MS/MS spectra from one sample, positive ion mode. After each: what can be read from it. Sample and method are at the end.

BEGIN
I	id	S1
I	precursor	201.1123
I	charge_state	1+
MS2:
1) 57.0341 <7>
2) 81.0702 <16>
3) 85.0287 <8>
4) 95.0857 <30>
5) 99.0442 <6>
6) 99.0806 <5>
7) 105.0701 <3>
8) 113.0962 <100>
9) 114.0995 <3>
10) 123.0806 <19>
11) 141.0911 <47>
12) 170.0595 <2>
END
Likely formula C10H16O4 ([M+H]+, ion C10H17O4+). (p = 0.87). tR 3.0 min.
Annotated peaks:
- m/z 141.0911 C8H13O2+ (loss of C2H4O2)
- m/z 113.0962 C7H13O+ (loss of C3H4O3)
- m/z 99.0806 C6H11O+ (loss of C4H6O3)
- m/z 99.0442 C5H7O2+ (loss of C5H10O2)
- m/z 95.0857 C7H11+ (loss of C3H6O4)
- m/z 85.0287 C4H5O2+ (loss of C6H12O2)
- m/z 81.0702 C6H9+ (loss of C4H8O4)
- m/z 57.0341 C3H5O+ (loss of C7H12O3)

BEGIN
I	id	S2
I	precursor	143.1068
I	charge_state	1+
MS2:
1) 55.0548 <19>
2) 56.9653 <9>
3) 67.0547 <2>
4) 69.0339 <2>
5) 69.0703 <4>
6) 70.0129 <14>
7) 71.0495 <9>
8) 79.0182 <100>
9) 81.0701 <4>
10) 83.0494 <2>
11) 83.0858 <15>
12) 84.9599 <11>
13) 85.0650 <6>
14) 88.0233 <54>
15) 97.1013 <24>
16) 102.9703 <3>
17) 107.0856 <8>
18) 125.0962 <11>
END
Likely formula C8H14O2 ([M+H]+, ion C8H15O2+). Some main peaks are unassigned, so the spectrum may be mixed. tR 3.0 min.

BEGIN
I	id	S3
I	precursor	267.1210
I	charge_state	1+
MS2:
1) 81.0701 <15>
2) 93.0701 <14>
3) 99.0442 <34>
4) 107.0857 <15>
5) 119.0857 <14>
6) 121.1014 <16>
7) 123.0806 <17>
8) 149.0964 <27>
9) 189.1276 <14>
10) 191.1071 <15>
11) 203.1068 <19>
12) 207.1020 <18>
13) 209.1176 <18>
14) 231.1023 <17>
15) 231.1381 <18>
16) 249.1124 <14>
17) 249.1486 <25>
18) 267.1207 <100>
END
Likely formula C12H20O5 ([M+Na]+, ion C12H20NaO5+). This scan alone may not settle the call. (p = 0.77). tR 3.0 min.
Annotated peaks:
- m/z 267.1207 C12H20NaO5+ (precursor)
- m/z 209.1176 C12H17O3+ (loss of H3NaO2)
- m/z 207.1020 C12H15O3+ (loss of H5NaO2)
- m/z 191.1071 C12H15O2+ (loss of H5NaO3)
- m/z 149.0964 C10H13O+ (loss of C2H7NaO4)
- m/z 119.0857 C9H11+ (loss of C3H9NaO5)
- m/z 107.0857 C8H11+ (loss of C4H9NaO5)
- m/z 99.0442 C5H7O2+ (loss of C7H13NaO3)
- m/z 93.0701 C7H9+ (loss of C5H11NaO5)
- m/z 81.0701 C6H9+ (loss of C6H11NaO5)

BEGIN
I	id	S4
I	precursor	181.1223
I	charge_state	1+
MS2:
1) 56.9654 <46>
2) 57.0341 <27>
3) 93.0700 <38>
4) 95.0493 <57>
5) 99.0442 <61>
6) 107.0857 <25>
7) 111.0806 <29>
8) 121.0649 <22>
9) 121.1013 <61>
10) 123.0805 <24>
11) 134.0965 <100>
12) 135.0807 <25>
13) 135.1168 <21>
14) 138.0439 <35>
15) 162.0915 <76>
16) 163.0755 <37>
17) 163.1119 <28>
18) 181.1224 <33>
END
Ion formula C11H17O2+; adduct and structure open. May be an in-source fragment. (p = 0.99). tR 3.0 min.
Annotated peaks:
- m/z 181.1224 C11H17O2+ (precursor)
- m/z 163.1119 C11H15O+ (loss of H2O)
- m/z 135.1168 C10H15+ (loss of CH2O2)
- m/z 121.0649 C8H9O+ (loss of C3H8O)
- m/z 111.0806 C7H11O+ (loss of C4H6O)
- m/z 107.0857 C8H11+ (loss of C3H6O2)
- m/z 99.0442 C5H7O2+ (loss of C6H10)
- m/z 95.0493 C6H7O+ (loss of C5H10O)
- m/z 93.0700 C7H9+ (loss of C4H8O2)
- m/z 57.0341 C3H5O+ (loss of C8H12O)

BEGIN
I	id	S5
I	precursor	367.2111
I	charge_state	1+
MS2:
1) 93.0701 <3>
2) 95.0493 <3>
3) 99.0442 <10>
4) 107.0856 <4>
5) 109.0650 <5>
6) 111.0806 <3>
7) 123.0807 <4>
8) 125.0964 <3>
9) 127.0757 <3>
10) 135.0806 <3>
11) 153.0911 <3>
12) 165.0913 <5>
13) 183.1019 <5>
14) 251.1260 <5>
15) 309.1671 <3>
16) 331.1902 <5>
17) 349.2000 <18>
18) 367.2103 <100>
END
Tentative composition C18H32NaO6+. (p = 0.77). tR 3.0 min.
Annotated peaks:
- m/z 367.2103 C18H32NaO6+ (precursor)
- m/z 349.2000 C18H30NaO5+ (loss of H2O)
- m/z 309.1671 C15H26NaO5+ (loss of C3H6O)
- m/z 251.1260 C12H20NaO4+ (loss of C6H12O2)
- m/z 183.1019 C10H15O3+ (loss of C8H17NaO3)
- m/z 165.0913 C10H13O2+
- m/z 153.0911 C9H13O2+
- m/z 127.0757 C7H11O2+
- m/z 111.0806 C7H11O+
- m/z 109.0650 C7H9O+
- m/z 107.0856 C8H11+
- m/z 99.0442 C5H7O2+
- m/z 95.0493 C6H7O+
- m/z 93.0701 C7H9+

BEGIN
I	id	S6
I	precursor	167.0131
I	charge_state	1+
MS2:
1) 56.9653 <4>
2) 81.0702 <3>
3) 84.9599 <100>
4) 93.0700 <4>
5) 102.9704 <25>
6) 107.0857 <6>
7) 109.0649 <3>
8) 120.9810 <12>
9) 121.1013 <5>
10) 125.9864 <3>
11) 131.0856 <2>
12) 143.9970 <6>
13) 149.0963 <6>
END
Likely inorganic or metal-containing ion. (p = 0.80). tR 3.1 min.

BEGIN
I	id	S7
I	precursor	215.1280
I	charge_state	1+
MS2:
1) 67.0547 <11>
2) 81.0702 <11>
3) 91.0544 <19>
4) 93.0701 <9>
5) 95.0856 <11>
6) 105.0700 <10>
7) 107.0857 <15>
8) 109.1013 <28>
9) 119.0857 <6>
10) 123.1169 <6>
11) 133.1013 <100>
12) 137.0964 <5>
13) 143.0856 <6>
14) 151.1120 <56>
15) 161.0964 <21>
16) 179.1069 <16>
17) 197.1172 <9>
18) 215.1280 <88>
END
A weak lead: FA 11:2;O2, C11H18O4, [M+H]+. (p = 0.60). tR 3.1 min.
Annotated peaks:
- m/z 215.1280 C11H19O4+ (precursor)
- m/z 197.1172 C11H17O3+ (loss of H2O)
- m/z 179.1069 C11H15O2+ (loss of 2 H2O)
- m/z 161.0964 C11H13O+ (loss of 3 H2O)
- m/z 151.1120 C10H15O+ (loss of CH2O2 + H2O)
- m/z 143.0856 C11H11+ (loss of H8O4)
- m/z 137.0964 C9H13O+ (loss of C2H6O3)
- m/z 123.1169 C9H15+ (loss of C2H4O4)
- m/z 119.0857 C9H11+ (loss of C2H8O4)
- m/z 109.1013 C8H13+ (loss of C3H6O4)
- m/z 107.0857 C8H11+ (loss of C3H8O4)
- m/z 105.0700 C8H9+ (loss of C3H10O4)
- m/z 95.0856 C7H11+ (loss of C4H8O4)
- m/z 93.0701 C7H9+ (loss of C4H10O4)
- m/z 91.0544 C7H7+ (loss of C4H12O4)
- m/z 81.0702 C6H9+ (loss of C5H10O4)
- m/z 67.0547 C5H7+ (loss of C6H12O4)

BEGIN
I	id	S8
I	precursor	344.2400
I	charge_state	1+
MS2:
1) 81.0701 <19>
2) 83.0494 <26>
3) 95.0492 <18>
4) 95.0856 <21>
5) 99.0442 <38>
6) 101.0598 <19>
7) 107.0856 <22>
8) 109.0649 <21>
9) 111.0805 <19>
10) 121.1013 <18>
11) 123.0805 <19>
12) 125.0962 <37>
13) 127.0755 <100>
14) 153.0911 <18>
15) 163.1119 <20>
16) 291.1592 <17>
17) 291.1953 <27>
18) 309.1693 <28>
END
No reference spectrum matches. Formula: undetermined. Small ions: 107.0856 C8H11+, 95.0856 C7H11+, 81.0701 C6H9+. tR 3.1 min.

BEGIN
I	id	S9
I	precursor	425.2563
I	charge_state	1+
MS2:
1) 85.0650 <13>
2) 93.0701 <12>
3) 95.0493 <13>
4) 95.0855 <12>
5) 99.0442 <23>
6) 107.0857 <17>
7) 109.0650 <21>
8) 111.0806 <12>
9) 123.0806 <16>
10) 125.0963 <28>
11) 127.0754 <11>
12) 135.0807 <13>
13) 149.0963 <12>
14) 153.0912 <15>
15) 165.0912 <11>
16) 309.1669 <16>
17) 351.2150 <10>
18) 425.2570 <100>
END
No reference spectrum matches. Formula: undetermined. Small ions: 107.0857 C8H11+, 95.0855 C7H11+, 93.0701 C7H9+. tR 3.1 min.

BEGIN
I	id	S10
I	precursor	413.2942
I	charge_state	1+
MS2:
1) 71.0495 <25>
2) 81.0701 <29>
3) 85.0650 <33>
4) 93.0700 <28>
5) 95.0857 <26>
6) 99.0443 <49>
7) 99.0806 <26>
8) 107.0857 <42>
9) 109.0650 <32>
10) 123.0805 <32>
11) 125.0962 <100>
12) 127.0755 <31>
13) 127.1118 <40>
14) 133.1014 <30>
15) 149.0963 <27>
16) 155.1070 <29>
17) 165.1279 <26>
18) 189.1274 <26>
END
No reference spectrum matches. Formula: undetermined. Small ions: 107.0857 C8H11+, 95.0857 C7H11+, 93.0700 C7H9+, 81.0701 C6H9+, 71.0495 C4H7O+. tR 3.1 min.

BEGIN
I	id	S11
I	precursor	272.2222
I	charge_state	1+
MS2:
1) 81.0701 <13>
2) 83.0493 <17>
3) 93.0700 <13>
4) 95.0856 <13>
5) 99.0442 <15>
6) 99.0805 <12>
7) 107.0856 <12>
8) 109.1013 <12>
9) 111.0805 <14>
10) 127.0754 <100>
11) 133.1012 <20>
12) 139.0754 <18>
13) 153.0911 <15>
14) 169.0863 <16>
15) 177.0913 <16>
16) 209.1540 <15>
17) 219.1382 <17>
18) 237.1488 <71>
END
Likely formula C15H26O3 ([M+NH4]+, ion C15H30NO3+). (p = 0.80). tR 3.1 min.
Annotated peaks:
- m/z 209.1540 C13H21O2+ (loss of C2H9NO)
- m/z 139.0754 C8H11O2+ (loss of C7H19NO)
- m/z 127.0754 C7H11O2+ (loss of C8H19NO)
- m/z 111.0805 C7H11O+ (loss of C8H19NO2)
- m/z 109.1013 C8H13+ (loss of C7H17NO3)
- m/z 107.0856 C8H11+ (loss of C7H19NO3)
- m/z 99.0805 C6H11O+ (loss of C9H19NO2)
- m/z 99.0442 C5H7O2+ (loss of C10H23NO)
- m/z 95.0856 C7H11+ (loss of C8H19NO3)
- m/z 93.0700 C7H9+ (loss of C8H21NO3)
- m/z 83.0493 C5H7O+ (loss of C10H23NO2)
- m/z 81.0701 C6H9+ (loss of C9H21NO3)

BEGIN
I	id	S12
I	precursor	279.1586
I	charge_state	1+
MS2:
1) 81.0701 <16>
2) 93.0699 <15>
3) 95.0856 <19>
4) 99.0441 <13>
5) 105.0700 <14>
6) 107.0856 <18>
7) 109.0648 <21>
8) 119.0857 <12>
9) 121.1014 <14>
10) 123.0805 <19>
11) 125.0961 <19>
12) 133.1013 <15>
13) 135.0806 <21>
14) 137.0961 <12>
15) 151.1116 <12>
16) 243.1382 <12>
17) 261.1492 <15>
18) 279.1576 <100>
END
Ion formula C16H23O4+; adduct and structure open. This scan alone may not settle the call. (p = 0.98). tR 3.1 min.
Annotated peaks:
- m/z 279.1576 C16H23O4+ (precursor)
- m/z 261.1492 C16H21O3+ (loss of H2O)
- m/z 243.1382 C16H19O2+ (loss of 2 H2O)
- m/z 151.1116 C10H15O+ (loss of C6H8O3)
- m/z 137.0961 C9H13O+ (loss of C7H10O3)
- m/z 119.0857 C9H11+ (loss of C7H12O4)
- m/z 109.0648 C7H9O+ (loss of C9H14O3)
- m/z 107.0856 C8H11+ (loss of C8H12O4)
- m/z 105.0700 C8H9+ (loss of C8H14O4)
- m/z 99.0441 C5H7O2+ (loss of C11H16O2)
- m/z 95.0856 C7H11+ (loss of C9H12O4)
- m/z 93.0699 C7H9+ (loss of C9H14O4)
- m/z 81.0701 C6H9+ (loss of C10H14O4)

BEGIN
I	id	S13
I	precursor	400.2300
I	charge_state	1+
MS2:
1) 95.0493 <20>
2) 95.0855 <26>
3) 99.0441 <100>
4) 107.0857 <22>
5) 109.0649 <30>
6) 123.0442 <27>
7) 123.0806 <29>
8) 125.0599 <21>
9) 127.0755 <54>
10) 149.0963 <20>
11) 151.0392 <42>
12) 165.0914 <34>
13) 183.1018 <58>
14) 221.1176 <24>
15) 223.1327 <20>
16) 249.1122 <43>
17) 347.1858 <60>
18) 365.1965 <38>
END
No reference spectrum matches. Formula: undetermined. Small ions: 107.0857 C8H11+, 95.0855 C7H11+. tR 3.1 min.

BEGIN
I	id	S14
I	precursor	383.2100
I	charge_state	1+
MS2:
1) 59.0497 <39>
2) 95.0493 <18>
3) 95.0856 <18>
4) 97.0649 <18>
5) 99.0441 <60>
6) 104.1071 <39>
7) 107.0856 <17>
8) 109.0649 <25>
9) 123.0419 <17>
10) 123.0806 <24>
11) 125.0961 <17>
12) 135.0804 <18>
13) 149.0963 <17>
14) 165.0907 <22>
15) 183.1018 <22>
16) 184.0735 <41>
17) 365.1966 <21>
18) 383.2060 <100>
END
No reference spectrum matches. Candidate ion formulas, none certain: C21H27N4O3+ (100% of fragment height). Small ions: 107.0856 C8H11+, 104.1071 C5H14NO+, 95.0856 C7H11+, 59.0497 C3H7O+. Possible markers: 104.1071 (choline). tR 3.1 min.

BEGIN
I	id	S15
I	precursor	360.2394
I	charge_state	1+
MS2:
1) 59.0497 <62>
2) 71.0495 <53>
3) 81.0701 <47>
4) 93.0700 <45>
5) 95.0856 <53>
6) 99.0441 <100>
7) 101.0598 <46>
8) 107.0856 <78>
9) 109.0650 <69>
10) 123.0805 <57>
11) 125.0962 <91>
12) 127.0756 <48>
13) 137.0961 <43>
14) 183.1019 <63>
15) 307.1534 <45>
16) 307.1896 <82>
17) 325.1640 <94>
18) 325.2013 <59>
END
Likely formula C18H30O6 ([M+NH4]+, ion C18H34NO6+). (p = 0.80). tR 3.1 min.
Annotated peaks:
- m/z 325.2013 C18H29O5+ (loss of H2O + NH3)
- m/z 307.1896 C18H27O4+ (loss of 2 H2O + NH3)
- m/z 183.1019 C10H15O3+ (loss of C8H19NO3)
- m/z 137.0961 C9H13O+
- m/z 127.0756 C7H11O2+
- m/z 109.0650 C7H9O+
- m/z 107.0856 C8H11+
- m/z 101.0598 C5H9O2+
- m/z 99.0441 C5H7O2+
- m/z 95.0856 C7H11+
- m/z 93.0700 C7H9+
- m/z 81.0701 C6H9+
- m/z 71.0495 C4H7O+
- m/z 59.0497 C3H7O+

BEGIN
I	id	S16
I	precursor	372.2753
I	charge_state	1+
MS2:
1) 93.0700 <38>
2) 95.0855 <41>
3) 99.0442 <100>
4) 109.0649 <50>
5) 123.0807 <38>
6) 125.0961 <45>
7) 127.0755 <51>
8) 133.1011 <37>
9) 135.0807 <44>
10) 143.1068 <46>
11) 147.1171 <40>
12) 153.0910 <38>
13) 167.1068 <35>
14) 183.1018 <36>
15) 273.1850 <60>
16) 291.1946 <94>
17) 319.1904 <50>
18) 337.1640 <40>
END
Likely formula C20H34O5 ([M+NH4]+, ion C20H38NO5+). This scan alone may not settle the call. (p = 0.78). tR 3.2 min.
Annotated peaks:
- m/z 291.1946 C18H27O3+ (loss of C2H11NO2)
- m/z 273.1850 C18H25O2+ (loss of C2H13NO3)
- m/z 183.1018 C10H15O3+ (loss of C10H23NO2)
- m/z 167.1068 C10H15O2+
- m/z 153.0910 C9H13O2+
- m/z 147.1171 C11H15+
- m/z 143.1068 C8H15O2+
- m/z 127.0755 C7H11O2+
- m/z 109.0649 C7H9O+
- m/z 99.0442 C5H7O2+
- m/z 95.0855 C7H11+
- m/z 93.0700 C7H9+

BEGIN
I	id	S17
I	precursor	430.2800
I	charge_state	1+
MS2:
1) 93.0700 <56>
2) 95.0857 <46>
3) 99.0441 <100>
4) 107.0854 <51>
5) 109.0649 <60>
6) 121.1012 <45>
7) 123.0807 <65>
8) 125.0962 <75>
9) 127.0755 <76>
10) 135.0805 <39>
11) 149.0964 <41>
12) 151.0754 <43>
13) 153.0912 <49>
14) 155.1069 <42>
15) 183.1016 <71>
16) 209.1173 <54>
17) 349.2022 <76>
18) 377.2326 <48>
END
Likely formula C22H36O7 ([M+NH4]+, ion C22H40NO7+). This scan alone may not settle the call. (p = 0.89). tR 3.2 min.
Annotated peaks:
- m/z 377.2326 C22H33O5+ (loss of 2 H2O + NH3)
- m/z 349.2022 C20H29O5+ (loss of C2H11NO2)
- m/z 209.1173 C12H17O3+
- m/z 183.1016 C10H15O3+
- m/z 155.1069 C9H15O2+
- m/z 153.0912 C9H13O2+
- m/z 151.0754 C9H11O2+
- m/z 149.0964 C10H13O+
- m/z 127.0755 C7H11O2+
- m/z 109.0649 C7H9O+
- m/z 107.0854 C8H11+
- m/z 99.0441 C5H7O2+
- m/z 95.0857 C7H11+
- m/z 93.0700 C7H9+

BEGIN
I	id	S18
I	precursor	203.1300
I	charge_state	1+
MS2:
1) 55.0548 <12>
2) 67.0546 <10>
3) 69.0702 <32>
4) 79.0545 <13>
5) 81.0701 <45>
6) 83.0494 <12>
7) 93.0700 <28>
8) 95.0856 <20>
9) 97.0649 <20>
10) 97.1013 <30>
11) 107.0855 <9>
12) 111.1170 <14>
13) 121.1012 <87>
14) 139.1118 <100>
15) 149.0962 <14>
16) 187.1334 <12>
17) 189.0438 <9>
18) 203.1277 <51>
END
Likely formula C10H18O4 ([M+H]+, ion C10H19O4+). (p = 0.85). tR 3.2 min.
Annotated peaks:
- m/z 203.1277 C10H19O4+ (precursor)
- m/z 149.0962 C10H13O+ (loss of 3 H2O)
- m/z 139.1118 C9H15O+ (loss of CH2O2 + H2O)
- m/z 111.1170 C8H15+ (loss of C2H4O4)
- m/z 107.0855 C8H11+ (loss of C2H8O4)
- m/z 97.1013 C7H13+ (loss of C3H6O4)
- m/z 97.0649 C6H9O+ (loss of C4H10O3)
- m/z 95.0856 C7H11+ (loss of C3H8O4)
- m/z 93.0700 C7H9+ (loss of C3H10O4)
- m/z 83.0494 C5H7O+ (loss of C5H12O3)
- m/z 81.0701 C6H9+ (loss of C4H10O4)
- m/z 79.0545 C6H7+ (loss of C4H12O4)
- m/z 69.0702 C5H9+ (loss of C5H10O4)
- m/z 67.0546 C5H7+ (loss of C5H12O4)
- m/z 55.0548 C4H7+ (loss of C6H12O4)

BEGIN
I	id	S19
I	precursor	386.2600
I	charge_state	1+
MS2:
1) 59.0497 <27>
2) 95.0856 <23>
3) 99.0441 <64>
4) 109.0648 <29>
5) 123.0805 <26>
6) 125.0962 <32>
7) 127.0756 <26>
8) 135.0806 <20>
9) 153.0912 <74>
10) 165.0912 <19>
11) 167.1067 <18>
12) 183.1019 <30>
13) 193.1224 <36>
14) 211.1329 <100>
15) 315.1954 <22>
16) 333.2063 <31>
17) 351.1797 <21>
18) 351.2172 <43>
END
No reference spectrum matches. Formula: undetermined. Small ions: 95.0856 C7H11+, 59.0497 C3H7O+. tR 3.2 min.

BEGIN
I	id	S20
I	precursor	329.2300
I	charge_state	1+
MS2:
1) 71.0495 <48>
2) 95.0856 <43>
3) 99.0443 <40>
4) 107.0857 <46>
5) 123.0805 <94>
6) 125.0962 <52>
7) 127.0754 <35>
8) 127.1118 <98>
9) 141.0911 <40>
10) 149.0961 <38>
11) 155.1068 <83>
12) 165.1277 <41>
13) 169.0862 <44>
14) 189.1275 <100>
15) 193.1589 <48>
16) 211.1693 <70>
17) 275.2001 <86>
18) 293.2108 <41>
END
Likely formula C18H32O5 ([M+H]+, ion C18H33O5+). (p = 0.84). tR 3.2 min.
Annotated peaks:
- m/z 293.2108 C18H29O3+ (loss of 2 H2O)
- m/z 275.2001 C18H27O2+ (loss of 3 H2O)
- m/z 211.1693 C13H23O2+ (loss of C5H10O3)
- m/z 193.1589 C13H21O+ (loss of C5H12O4)
- m/z 169.0862 C9H13O3+ (loss of C9H20O2)
- m/z 165.1277 C11H17O+ (loss of C7H16O4)
- m/z 155.1068 C9H15O2+ (loss of C9H18O3)
- m/z 149.0961 C10H13O+ (loss of C8H20O4)
- m/z 141.0911 C8H13O2+ (loss of C10H20O3)
- m/z 127.1118 C8H15O+
- m/z 127.0754 C7H11O2+
- m/z 107.0857 C8H11+
- m/z 99.0443 C5H7O2+
- m/z 95.0856 C7H11+
- m/z 71.0495 C4H7O+

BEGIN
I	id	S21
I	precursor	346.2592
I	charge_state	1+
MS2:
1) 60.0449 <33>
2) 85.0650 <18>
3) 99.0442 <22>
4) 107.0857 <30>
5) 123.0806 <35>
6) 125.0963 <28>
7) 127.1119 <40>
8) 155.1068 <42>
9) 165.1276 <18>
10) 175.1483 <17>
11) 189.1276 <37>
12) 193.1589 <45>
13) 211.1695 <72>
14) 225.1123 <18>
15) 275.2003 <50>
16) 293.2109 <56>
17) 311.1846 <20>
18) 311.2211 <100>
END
Tentative composition C18H36NO5+. (p = 0.67). tR 3.3 min.
Annotated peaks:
- m/z 311.2211 C18H31O4+ (loss of H2O + NH3)
- m/z 293.2109 C18H29O3+ (loss of 2 H2O + NH3)
- m/z 275.2003 C18H27O2+ (loss of H9NO3)
- m/z 211.1695 C13H23O2+ (loss of C5H13NO3)
- m/z 189.1276 C13H17O+ (loss of C5H19NO4)
- m/z 175.1483 C13H19+ (loss of C5H17NO5)
- m/z 165.1276 C11H17O+ (loss of C7H19NO4)
- m/z 155.1068 C9H15O2+ (loss of C9H21NO3)
- m/z 127.1119 C8H15O+
- m/z 107.0857 C8H11+
- m/z 99.0442 C5H7O2+
- m/z 85.0650 C5H9O+

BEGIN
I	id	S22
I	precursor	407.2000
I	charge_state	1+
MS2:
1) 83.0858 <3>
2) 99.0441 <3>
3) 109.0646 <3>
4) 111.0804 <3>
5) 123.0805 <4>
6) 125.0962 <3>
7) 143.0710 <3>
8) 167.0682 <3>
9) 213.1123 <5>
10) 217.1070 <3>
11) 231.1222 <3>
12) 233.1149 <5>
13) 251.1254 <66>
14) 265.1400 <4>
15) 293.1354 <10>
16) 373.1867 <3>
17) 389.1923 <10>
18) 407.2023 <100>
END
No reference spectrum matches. Candidate ion formulas, none certain: C17H31N2O9+ (85% of fragment height). tR 3.3 min.

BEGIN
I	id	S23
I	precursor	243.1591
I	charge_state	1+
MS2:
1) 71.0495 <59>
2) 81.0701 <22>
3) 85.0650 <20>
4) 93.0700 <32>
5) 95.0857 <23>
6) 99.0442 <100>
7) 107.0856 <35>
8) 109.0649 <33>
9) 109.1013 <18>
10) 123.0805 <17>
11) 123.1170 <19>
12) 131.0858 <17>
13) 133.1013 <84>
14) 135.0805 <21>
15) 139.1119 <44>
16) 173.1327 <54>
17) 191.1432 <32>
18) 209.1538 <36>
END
Likely formula C13H22O4 ([M+H]+, ion C13H23O4+). (p = 0.90). tR 3.3 min.
Annotated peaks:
- m/z 139.1119 C9H15O+ (loss of C4H8O3)
- m/z 131.0858 C10H11+ (loss of C3H12O4)
- m/z 123.1170 C9H15+ (loss of C4H8O4)
- m/z 109.1013 C8H13+ (loss of C5H10O4)
- m/z 109.0649 C7H9O+ (loss of C6H14O3)
- m/z 107.0856 C8H11+ (loss of C5H12O4)
- m/z 99.0442 C5H7O2+ (loss of C8H16O2)
- m/z 95.0857 C7H11+ (loss of C6H12O4)
- m/z 93.0700 C7H9+ (loss of C6H14O4)
- m/z 85.0650 C5H9O+ (loss of C8H14O3)
- m/z 81.0701 C6H9+ (loss of C7H14O4)
- m/z 71.0495 C4H7O+ (loss of C9H16O3)

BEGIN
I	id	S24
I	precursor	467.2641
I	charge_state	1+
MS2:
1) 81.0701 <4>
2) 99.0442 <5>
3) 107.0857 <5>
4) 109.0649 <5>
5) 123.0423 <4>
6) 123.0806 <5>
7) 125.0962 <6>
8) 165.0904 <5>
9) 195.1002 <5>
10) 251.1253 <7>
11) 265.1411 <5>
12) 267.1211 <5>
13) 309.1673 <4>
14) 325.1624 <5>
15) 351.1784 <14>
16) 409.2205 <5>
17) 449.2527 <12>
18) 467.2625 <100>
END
Likely formula C23H40O8 ([M+Na]+, ion C23H40NaO8+). This scan alone may not settle the call. (p = 0.73). tR 3.3 min.
Annotated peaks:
- m/z 467.2625 C23H40NaO8+ (precursor)
- m/z 449.2527 C23H38NaO7+ (loss of H2O)
- m/z 351.1784 C17H28NaO6+ (loss of C6H12O2)
- m/z 325.1624 C15H26NaO6+ (loss of C8H14O2)
- m/z 309.1673 C15H26NaO5+ (loss of C8H14O3)
- m/z 267.1211 C12H20NaO5+
- m/z 265.1411 C13H22NaO4+
- m/z 251.1253 C12H20NaO4+
- m/z 195.1002 C9H16NaO3+
- m/z 165.0904 C10H13O2+
- m/z 123.0423 C5H8NaO2+
- m/z 109.0649 C7H9O+
- m/z 107.0857 C8H11+
- m/z 99.0442 C5H7O2+
- m/z 81.0701 C6H9+

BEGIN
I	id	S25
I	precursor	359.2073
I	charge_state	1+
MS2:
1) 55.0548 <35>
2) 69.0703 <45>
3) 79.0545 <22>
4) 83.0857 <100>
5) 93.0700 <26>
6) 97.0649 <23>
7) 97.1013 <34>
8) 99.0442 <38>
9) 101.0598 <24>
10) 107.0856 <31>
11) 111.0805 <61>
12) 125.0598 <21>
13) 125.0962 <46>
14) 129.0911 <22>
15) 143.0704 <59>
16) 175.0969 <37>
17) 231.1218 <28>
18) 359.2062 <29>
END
Likely formula C18H30O7 ([M+H]+, ion C18H31O7+). (p = 0.78). tR 3.3 min.
Annotated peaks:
- m/z 359.2062 C18H31O7+ (precursor)
- m/z 231.1218 C11H19O5+ (loss of C7H12O2)
- m/z 175.0969 C8H15O4+ (loss of C10H16O3)
- m/z 143.0704 C7H11O3+
- m/z 129.0911 C7H13O2+
- m/z 125.0598 C7H9O2+
- m/z 111.0805 C7H11O+
- m/z 107.0856 C8H11+
- m/z 101.0598 C5H9O2+
- m/z 99.0442 C5H7O2+
- m/z 97.1013 C7H13+
- m/z 97.0649 C6H9O+
- m/z 93.0700 C7H9+
- m/z 83.0857 C6H11+
- m/z 79.0545 C6H7+
- m/z 69.0703 C5H9+
- m/z 55.0548 C4H7+

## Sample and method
Organism or sample type: Homo sapiens
MS platform: Q Exactive
Extract: ethanol-water (9:1)
Method: C18 positive ESI, Q Exactive
Clinical group: healthy
Material: vagina
Project: Amerindians UrbanizationGradient
